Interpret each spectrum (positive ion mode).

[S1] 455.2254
455.2256 100 precursor, 267.1204 18 C12H20NaO5+, 245.1385 6 C12H21O5+, 211.0944 25 C9H16NaO4+, 189.1123 6 C9H17O4+, 171.1022 2 C9H15O3+, 125.0962 7, 107.0858 1 C8H11+, 97.1013 3 C7H13+, 83.0858 1 C6H11+
Ion formula probably C21H36NaO9+. Retention 237 s.

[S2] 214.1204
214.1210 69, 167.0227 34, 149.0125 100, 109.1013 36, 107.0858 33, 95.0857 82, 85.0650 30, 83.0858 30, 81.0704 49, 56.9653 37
Low-mass fragments fit 109.1013 C8H13+, 107.0858 C8H11+, 95.0857 C7H11+, 85.0650 C5H9O+, 83.0858 C6H11+, 81.0704 C6H9+. Retention 232 s.

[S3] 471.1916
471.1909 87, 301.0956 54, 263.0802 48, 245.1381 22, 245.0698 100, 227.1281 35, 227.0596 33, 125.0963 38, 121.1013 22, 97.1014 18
Low-mass fragments fit 97.1014 C7H13+. Retention 237 s.

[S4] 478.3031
443.2664 19 C23H39O8+ (H2O + NH3 lost), 227.1281 23 C12H19O4+, 217.1437 19 C11H21O4+, 125.0964 19, 107.0858 12 C8H11+, 101.0599 11 C5H9O2+, 97.1014 12 C7H13+, 83.0494 20 C5H7O+, 59.0497 100 C3H7O+, 55.0549 13 C4H7+
Ion C23H44NO9+, likely [M+NH4]+ of C23H40O9; structure open. Retention 232 s.

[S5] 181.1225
181.1226 100 precursor, 163.1121 19 C11H15O+ (H2O lost), 145.1013 5 C11H13+ (2 H2O lost), 135.1170 23 C10H15+ (CH2O2 lost), 121.1013 11, 116.0021 6, 107.0857 13 C8H11+ (C3H6O2 lost), 97.9916 6, 95.0857 7 C7H11+ (C4H6O2 lost), 56.9654 18
Likely Dihydroactinidiolide, CC1(C)CCCC2(C)OC(=O)C=C12 (C11H16O2, [M+H]+). Retention 233 s.
Candidates for C11H16O2 [M+H]+, with the chance of each: Dihydroactinidiolide, CC1(C)CCCC2(C)OC(=O)C=C12: 80%; none of these: 20%

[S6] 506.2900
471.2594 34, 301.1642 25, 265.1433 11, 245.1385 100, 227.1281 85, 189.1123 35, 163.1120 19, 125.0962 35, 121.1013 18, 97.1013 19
Low-mass fragments fit 163.1120 C11H15O+, 97.1013 C7H13+. Retention 236 s.

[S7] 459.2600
261.0423 42, 227.1281 45 C12H19O4+, 189.1126 51 C9H17O4+, 151.1121 66 C10H15O+, 133.1013 100, 125.0963 94, 109.1014 49 C8H13+, 107.0857 62 C8H11+, 97.1013 58 C7H13+, 59.0498 42 C3H7O+
Ion formula probably C23H39O9+. Retention 230 s.

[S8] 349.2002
349.1996 100 precursor, 173.1178 21 C9H17O3+, 155.1070 9 C9H15O2+, 125.0961 10, 109.1014 11 C8H13+, 109.0650 8 C7H9O+, 99.0442 11 C5H7O2+, 95.0857 10 C7H11+, 85.0651 8 C5H9O+, 81.0702 10 C6H9+
Ion formula probably C18H30NaO5+. Retention 232 s.

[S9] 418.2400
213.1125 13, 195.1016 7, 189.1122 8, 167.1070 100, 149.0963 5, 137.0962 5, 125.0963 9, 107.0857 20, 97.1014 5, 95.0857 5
Low-mass fragments fit 149.0963 C10H13O+, 107.0857 C8H11+, 97.1014 C7H13+, 95.0857 C7H11+. Retention 238 s.

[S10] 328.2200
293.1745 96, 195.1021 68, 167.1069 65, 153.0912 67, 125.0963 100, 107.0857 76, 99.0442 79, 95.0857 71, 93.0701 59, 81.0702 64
Ion formula probably C18H31O5+. The selected precursor is its M+1 isotope peak. Retention 232 s.

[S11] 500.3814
447.3475 3, 233.1749 5 C12H25O4+, 175.1332 16 C9H19O3+, 125.0963 2, 117.0912 43 C6H13O2+, 115.0755 4, 99.0442 5 C5H7O2+, 89.0598 3, 59.0497 100 C3H7O+, 57.0341 7 C3H5O+
Likely PPG (8), CC(O)COC(C)COC(C)COC(C)COC(C)COC(C)COC(C)COC(C)CO (C24H50O9, [M+NH4]+). Retention 231 s.
Candidates for C24H50O9 [M+NH4]+, with the chance of each: PPG (8), CC(O)COC(C)COC(C)COC(C)COC(C)COC(C)COC(C)COC(C)CO: 71%; CC(O)COC(C)COC(C)COC(C)COCC(C)OCC(C)OCC(C)OCC(C)O: 6%; none of these: 23%

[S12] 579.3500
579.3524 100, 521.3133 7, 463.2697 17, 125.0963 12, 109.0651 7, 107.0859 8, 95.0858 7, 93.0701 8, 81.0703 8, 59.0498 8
Formula candidates: C32H51O9+ (100% of fragment height). Low-mass fragments fit 109.0651 C7H9O+, 107.0859 C8H11+, 95.0858 C7H11+, 93.0701 C7H9+, 81.0703 C6H9+, 59.0498 C3H7O+. Retention 233 s.

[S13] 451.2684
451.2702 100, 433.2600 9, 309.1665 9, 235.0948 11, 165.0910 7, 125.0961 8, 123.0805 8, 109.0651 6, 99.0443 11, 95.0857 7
Formula candidates: C23H40NaO7+ (90% of fragment height). Precursor loses H2O to 433.2600. Low-mass fragments fit 109.0651 C7H9O+, 99.0443 C5H7O2+, 95.0857 C7H11+. Retention 230 s.

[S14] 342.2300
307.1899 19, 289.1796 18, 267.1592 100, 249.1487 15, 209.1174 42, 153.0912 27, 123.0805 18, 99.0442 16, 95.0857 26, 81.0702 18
Low-mass fragments fit 99.0442 C5H7O2+, 95.0857 C7H11+, 81.0702 C6H9+. Retention 235 s.

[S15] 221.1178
221.1176 39 precursor, 203.1797 100, 193.1226 37 C12H17O2+ (CO lost), 147.1171 72 C11H15+ (C2H2O3 lost), 133.1013 37, 119.0857 79 C9H11+, 109.0286 90 C6H5O2+, 105.0702 44 C8H9+, 95.0857 50 C7H11+, 81.0701 40 C6H9+
Composition C13H17O3+; not identified further. Retention 236 s.
Candidates for C13H18O4 [M+H-H2O]+, with the chance of each: 8-(5-formylfuran-2-yl)octanoic acid, O=Cc1ccc(CCCCCCCC(=O)O)o1: 37%; none of these: 63%

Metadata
Organism: Homo sapiens
Instrument: Q Exactive
Preparation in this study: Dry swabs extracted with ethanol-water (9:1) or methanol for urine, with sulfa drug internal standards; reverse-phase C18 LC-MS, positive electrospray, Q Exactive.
Clinical group: healthy
Method: C18 positive ESI, Q Exactive
Material: vagina
Extract: ethanol-water (9:1)
Study: Amerindians UrbanizationGradient
Repository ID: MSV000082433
